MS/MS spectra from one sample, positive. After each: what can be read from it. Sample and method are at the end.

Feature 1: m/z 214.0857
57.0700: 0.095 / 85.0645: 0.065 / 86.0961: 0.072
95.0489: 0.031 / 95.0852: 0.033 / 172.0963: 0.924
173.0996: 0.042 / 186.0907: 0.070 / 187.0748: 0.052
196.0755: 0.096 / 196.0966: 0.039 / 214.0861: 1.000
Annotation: Tentative composition C13H12NO2+. This scan alone may not settle the call. RT 3.5 min.

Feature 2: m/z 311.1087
57.0700: 0.014 / 67.0541: 0.013 / 71.0853: 0.016 C5H11+
81.0696: 0.024 C6H9+ / 95.0852: 0.016 C7H11+ / 97.0283: 0.012
99.0800: 0.018 C6H11O+ / 115.0369: 0.023 / 125.0955: 0.015
136.0614: 0.373 C5H6N5+ / 137.0662: 0.023 / 144.9580: 0.013
148.0615: 0.043 C6H6N5+ / 158.9733: 0.018 / 175.0592: 0.020 C7H11O5+
180.0875: 0.046 C7H10N5O+ / 219.0623: 0.035 C8H7N6O2+ / 265.1070: 0.016
275.1996: 0.018 / 293.2104: 0.116 / 294.2136: 0.015
311.1089: 1.000 precursor
Annotation: Tentative composition C11H15N6O5+. (p = 0.59). RT 1.0 min.
Structure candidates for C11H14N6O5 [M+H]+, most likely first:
NC(=O)OCC1OC(n2cnc3c(N)ncnc32)C(O)C1O (0.31)
NC(=O)OC1C(CO)OC(n2cnc3c(N)ncnc32)C1O (0.08)
Nc1ncnc2c1ncn2C1OC(CONC=O)C(O)C1O (0.05)
NC(=O)OC1C(O)C(CO)OC1n1cnc2c(N)ncnc21 (0.04)
other (0.52)

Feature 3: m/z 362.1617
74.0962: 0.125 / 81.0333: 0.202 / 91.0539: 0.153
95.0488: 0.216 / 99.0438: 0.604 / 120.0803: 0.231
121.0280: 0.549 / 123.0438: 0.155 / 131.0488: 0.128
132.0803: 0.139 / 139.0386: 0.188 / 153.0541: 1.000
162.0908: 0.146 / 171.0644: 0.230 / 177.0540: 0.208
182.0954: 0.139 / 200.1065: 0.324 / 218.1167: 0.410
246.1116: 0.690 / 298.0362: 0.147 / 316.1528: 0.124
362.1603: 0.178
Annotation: Reads as calcium adduct ion (CaC16H26N4O3+). (p = 0.51). RT 2.8 min.

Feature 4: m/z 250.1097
81.0698: 0.228 C6H9+ / 95.0491: 0.214 C6H7O+ / 95.0852: 0.237 C7H11+
97.0104: 1.000 C5H5S+ / 121.0644: 0.204 C8H9O+ / 137.0418: 0.263 C8H9S+
139.0209: 0.258 C7H7OS+ / 157.0313: 0.694 C7H9O2S+ / 177.0905: 0.403
181.0845: 0.281 C10H13O3+ / 187.0275: 0.282 / 188.1433: 0.219
191.0697: 0.650 / 197.0625: 0.375 C10H13O2S+ / 200.1463: 0.212
203.0699: 0.268 / 205.0850: 0.704 / 215.0731: 0.594 C10H15O3S+
221.0793: 0.353 / 226.9226: 0.208 / 233.0797: 0.527
250.1078: 0.339 precursor
Annotation: Likely formula C10H16O4S ([M+NH4]+, ion C10H20NO4S+). (p = 0.76). RT 0.9 min.

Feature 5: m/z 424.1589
81.0334: 0.140 C5H5O+ / 86.0962: 0.196 / 95.0490: 0.181 C6H7O+
121.0283: 0.148 C7H5O2+ / 137.0593: 0.119 C8H9O2+ / 145.0646: 0.109 C10H9O+
151.0389: 0.103 C8H7O3+ / 151.0723: 0.216 / 165.0877: 0.144
168.1378: 0.179 C10H18NO+ / 175.0750: 1.000 C11H11O2+ / 177.0545: 0.127 C10H9O3+
187.0753: 0.191 C12H11O2+ / 205.0853: 0.308 C12H13O3+ / 217.0853: 0.842 C13H13O3+
218.0915: 0.105 / 257.0806: 0.103 C15H13O4+ / 282.1695: 0.108
285.0735: 0.163 / 329.1013: 0.116 C18H17O6+ / 357.1323: 0.249
375.1435: 0.139
Annotation: Tentative composition C20H26NO9+. (p = 0.85). RT 3.4 min.

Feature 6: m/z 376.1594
55.0544: 0.045 C4H7+ / 72.0806: 0.184 C4H10N+ / 81.0333: 0.062 C5H5O+
83.0490: 0.066 C5H7O+ / 100.0754: 1.000 C5H10NO+ / 111.0437: 0.207 C6H7O2+
128.0703: 0.112 C6H10NO2+ / 153.0545: 0.081 C8H9O3+
Annotation: Likely formula C16H25NO9 ([M+H]+, ion C16H26NO9+). Likely class: Carboxylic acids and derivatives. (p = 0.85). RT 2.6 min.

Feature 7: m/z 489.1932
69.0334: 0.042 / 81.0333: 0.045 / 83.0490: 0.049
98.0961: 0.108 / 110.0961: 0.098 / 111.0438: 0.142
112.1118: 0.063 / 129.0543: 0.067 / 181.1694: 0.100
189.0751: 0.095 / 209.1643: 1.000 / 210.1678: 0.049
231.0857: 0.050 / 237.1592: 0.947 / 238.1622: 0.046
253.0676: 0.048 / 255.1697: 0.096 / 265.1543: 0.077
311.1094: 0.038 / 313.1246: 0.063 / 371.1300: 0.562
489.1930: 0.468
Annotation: Composition C20H34NaO12+; not identified further. This scan alone may not settle the call. RT 3.9 min.

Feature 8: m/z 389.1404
69.0334: 0.057 C4H5O+ / 83.0488: 0.047 C5H7O+ / 89.0595: 0.026
111.0438: 0.129 C6H7O2+ / 129.0543: 0.065 C6H9O3+ / 141.0520: 0.049 C5H10NaO3+
189.0750: 0.059 C8H13O5+ / 211.0570: 0.030 / 213.0735: 0.052 C8H14NaO5+
231.0860: 0.041 C10H15O6+ / 271.0780: 0.812 C10H16NaO7+ / 272.0817: 0.048
329.1180: 0.047 / 389.1408: 1.000 precursor
Annotation: Tentative composition C15H26NaO10+. (p = 0.51). RT 2.8 min.

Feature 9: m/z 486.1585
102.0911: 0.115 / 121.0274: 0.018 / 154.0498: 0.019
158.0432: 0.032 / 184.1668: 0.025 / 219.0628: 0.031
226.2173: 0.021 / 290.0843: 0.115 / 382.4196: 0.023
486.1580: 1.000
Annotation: Small ions: 154.0498 C7H8NO3+, 102.0911 C5H12NO+. RT 2.6 min.

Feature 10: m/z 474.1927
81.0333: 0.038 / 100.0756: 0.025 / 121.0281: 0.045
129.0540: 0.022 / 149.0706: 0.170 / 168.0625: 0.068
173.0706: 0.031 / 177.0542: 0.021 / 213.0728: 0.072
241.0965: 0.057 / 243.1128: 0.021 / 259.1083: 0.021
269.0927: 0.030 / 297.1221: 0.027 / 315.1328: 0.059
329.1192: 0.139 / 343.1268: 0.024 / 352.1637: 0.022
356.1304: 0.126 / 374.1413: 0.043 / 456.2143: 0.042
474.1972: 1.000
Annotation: Small ions: 129.0540 C6H9O3+, 100.0756 C5H10NO+, 81.0333 C5H5O+. RT 3.2 min.

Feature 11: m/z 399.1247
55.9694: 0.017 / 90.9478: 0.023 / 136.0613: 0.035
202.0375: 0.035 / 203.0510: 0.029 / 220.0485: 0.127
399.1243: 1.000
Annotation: Likely formula C16H24O10 ([M+Na]+, ion C16H24NaO10+). This scan alone may not settle the call. (p = 0.85). RT 0.7 min.

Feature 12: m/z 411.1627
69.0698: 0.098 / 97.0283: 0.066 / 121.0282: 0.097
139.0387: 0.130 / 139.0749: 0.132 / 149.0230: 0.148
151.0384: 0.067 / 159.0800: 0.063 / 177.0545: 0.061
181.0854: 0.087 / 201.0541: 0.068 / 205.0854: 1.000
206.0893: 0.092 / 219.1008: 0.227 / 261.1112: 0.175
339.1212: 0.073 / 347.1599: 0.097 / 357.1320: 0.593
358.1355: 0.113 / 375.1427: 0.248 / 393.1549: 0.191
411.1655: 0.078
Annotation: Precursor loses 2 H2O to 375.1427, 3 H2O to 357.1320. Small ions: 139.0387 C7H7O3+, 97.0283 C5H5O2+, 69.0698 C5H9+. Formula candidates: C14H28N4O8P+ (score 0.12, explains 94%). RT 3.2 min.

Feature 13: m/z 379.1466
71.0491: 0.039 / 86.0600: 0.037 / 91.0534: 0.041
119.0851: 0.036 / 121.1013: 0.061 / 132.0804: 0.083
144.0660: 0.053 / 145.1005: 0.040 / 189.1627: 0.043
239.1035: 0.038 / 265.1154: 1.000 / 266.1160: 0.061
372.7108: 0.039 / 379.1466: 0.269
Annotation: Formula candidates: C16H24N2NaO7+ (score 0.51, explains 88%). Top candidate: [M+Na]+ of C16H24N2O7. If C16H24N2NaO7+: peaks explained: 265.1154 C11H18N2NaO4+, 189.1627 C14H21+, 145.1005 C11H13+, 144.0660 C6H10NO3+, 132.0804 C9H10N+, 91.0534 C7H7+. RT 1.4 min.

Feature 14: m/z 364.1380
57.0337: 0.072 C3H5O+ / 71.0490: 0.171 C4H7O+ / 87.0438: 0.040
99.0438: 1.000 C5H7O2+ / 120.0441: 0.132 C7H6NO+ / 121.0281: 0.103 C7H5O2+
131.0700: 0.210 C6H11O3+ / 146.0596: 0.039 / 150.0544: 0.040
153.0542: 0.081 C8H9O3+ / 163.0722: 0.327 / 172.0964: 0.095 C8H14NO3+
177.0879: 0.236 / 200.0703: 0.062 C12H10NO2+ / 207.0984: 0.266
208.1016: 0.035 / 218.0806: 0.115 C12H12NO3+ / 225.1083: 0.052
236.0912: 0.478 C12H14NO4+ / 239.1237: 0.058 / 269.1348: 0.130
322.0695: 0.036
Annotation: Tentative composition C18H22NO7+. (p = 0.76). RT 3.9 min.

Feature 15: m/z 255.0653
57.0337: 0.130 C3H5O+ / 57.0700: 0.132 C4H9+ / 69.0697: 0.142 C5H9+
74.0599: 0.103 / 81.0696: 0.113 C6H9+ / 83.0854: 0.158 C6H11+
95.0853: 0.119 C7H11+ / 97.0282: 0.078 C5H5O2+ / 97.0645: 0.076 C6H9O+
97.1010: 0.098 C7H13+ / 107.0854: 0.099 C8H11+ / 109.1008: 0.077 C8H13+
111.0441: 0.118 C6H7O2+ / 121.0279: 0.089 C7H5O2+ / 135.1162: 0.087 C10H15+
163.0747: 0.127 C10H11O2+ / 165.0655: 0.096 / 167.1426: 0.112
179.0695: 0.085 C10H11O3+ / 191.0695: 0.084 / 237.0721: 0.109
255.0650: 1.000 precursor
Annotation: Likely formula C10H16O4S ([M+Na]+, ion C10H16NaO4S+). This ion alone may not settle the call. (p = 0.82). RT 1.2 min.

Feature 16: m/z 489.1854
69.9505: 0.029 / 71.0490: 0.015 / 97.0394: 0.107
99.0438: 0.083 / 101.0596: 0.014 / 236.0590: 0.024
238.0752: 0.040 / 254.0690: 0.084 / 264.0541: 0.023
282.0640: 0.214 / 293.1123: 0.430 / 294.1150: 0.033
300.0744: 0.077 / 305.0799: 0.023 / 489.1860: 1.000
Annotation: Small ions: 99.0438 C5H7O2+, 97.0394 C4H5N2O+. RT 2.8 min.

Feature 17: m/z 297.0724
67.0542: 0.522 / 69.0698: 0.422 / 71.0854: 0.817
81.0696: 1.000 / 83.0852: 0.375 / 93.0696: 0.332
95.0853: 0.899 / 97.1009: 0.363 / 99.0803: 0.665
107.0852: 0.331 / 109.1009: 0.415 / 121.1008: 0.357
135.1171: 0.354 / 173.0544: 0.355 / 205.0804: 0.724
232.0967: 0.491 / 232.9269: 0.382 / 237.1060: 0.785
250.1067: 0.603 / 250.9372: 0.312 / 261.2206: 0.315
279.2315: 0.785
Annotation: Tentative composition C15H14NaO5+. This scan alone may not settle the call. RT 2.6 min.

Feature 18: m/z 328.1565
81.0696: 0.081 C6H9+ / 86.0963: 0.084 C5H12N+ / 95.0486: 0.080 C6H7O+
95.0853: 0.081 C7H11+ / 107.0853: 0.078 C8H11+ / 109.1008: 0.155 C8H13+
119.0853: 0.090 C9H11+ / 123.0436: 0.084 C7H7O2+ / 125.0958: 0.102 C8H13O+
139.0386: 0.175 C7H7O3+ / 145.1009: 0.099 C11H13+ / 147.1161: 0.123 C11H15+
187.1478: 0.098 C14H19+ / 189.1632: 0.142 C14H21+ / 207.1001: 0.093 C12H15O3+
235.1321: 1.000 C14H19O3+ / 236.1348: 0.102 / 265.0881: 0.249 C14H17O3S+
283.0982: 0.376 C14H19O4S+ / 287.1250: 0.098 / 295.2454: 0.190
310.2366: 0.256
Annotation: Tentative composition C16H26NO4S+. This scan alone may not settle the call. (p = 0.86). RT 3.9 min.

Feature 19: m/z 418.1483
72.0806: 0.046 C4H10N+ / 100.0754: 0.150 C5H10NO+ / 119.0488: 0.041 C8H7O+
121.0644: 0.056 C8H9O+ / 123.0436: 0.083 C7H7O2+ / 128.0702: 0.047 C6H10NO2+
134.0961: 0.132 C9H12N+ / 136.0753: 0.224 C8H10NO+ / 143.0810: 0.089
147.0437: 0.061 C9H7O2+ / 163.0751: 0.075 C10H11O2+ / 165.0541: 0.176 C9H9O3+
191.0696: 0.094 C11H11O3+ / 209.0801: 0.054 C11H13O4+ / 219.0649: 0.064 C12H11O4+
249.1068: 0.061 / 254.1014: 0.162 C12H16NO5+ / 272.0810: 0.047
354.1323: 0.103 C20H20NO5+ / 372.1426: 0.395 C20H22NO6+ / 373.1452: 0.058
418.1483: 1.000 precursor
Annotation: Tentative composition C21H24NO8+. Likely class: Carboxylic acids and derivatives. (p = 0.70). RT 2.7 min.

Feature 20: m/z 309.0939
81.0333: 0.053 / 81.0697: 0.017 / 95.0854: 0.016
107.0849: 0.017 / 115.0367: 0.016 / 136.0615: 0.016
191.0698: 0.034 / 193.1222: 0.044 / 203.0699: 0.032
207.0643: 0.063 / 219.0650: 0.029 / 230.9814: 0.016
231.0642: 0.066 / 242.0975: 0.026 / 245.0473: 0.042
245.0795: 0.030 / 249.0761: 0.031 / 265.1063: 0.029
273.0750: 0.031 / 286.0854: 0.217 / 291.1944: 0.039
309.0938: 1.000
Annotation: Composition C13H18NaO7+; not identified further. This scan alone may not settle the call. RT 1.9 min.

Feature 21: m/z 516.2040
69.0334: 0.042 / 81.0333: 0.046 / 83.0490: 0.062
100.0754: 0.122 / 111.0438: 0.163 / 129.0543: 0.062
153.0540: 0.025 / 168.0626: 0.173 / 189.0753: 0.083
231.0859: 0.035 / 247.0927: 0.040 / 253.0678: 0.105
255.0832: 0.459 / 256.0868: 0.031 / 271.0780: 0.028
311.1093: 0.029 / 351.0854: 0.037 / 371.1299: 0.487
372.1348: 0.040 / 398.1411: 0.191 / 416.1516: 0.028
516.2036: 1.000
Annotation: Formula candidates: C27H34NO7S+ (score 0.63, explains 97%). If C27H34NO7S+: peaks explained: 416.1516 C22H26NO5S+, 398.1411 C22H24NO4S+, 371.1299 C21H23O4S+, 351.0854 C20H15O6+, 311.1093 C19H19O2S+, 271.0780 C16H15O2S+, 255.0832 C16H15OS+, 253.0678 C16H13OS+, 231.0859 C10H15O6+, 189.0753 C8H13O5+, 153.0540 C8H9O3+, 129.0543 C6H9O3+, 111.0438 C6H7O2+, 100.0754 C5H10NO+, 83.0490 C5H7O+, 81.0333 C5H5O+, 69.0334 C4H5O+. RT 3.7 min.

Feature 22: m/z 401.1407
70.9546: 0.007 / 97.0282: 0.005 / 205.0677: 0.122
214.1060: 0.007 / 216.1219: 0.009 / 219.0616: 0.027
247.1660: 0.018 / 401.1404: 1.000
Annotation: Formula candidates: C16H26NaO10+ (score 0.70, explains 73%). Top candidate: [M+Na]+ of C16H26O10. If C16H26NaO10+: assigned ions: 219.0616 C10H12NaO4+, 205.0677 C6H14NaO6+, 97.0282 C5H5O2+. RT 0.6 min.

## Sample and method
Organism: Alternaria
Instrument: Q Exactive
Sample: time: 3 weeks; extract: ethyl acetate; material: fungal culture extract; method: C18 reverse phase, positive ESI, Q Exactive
Dataset: Chemical and Genetic Fungal Diversity
Accession: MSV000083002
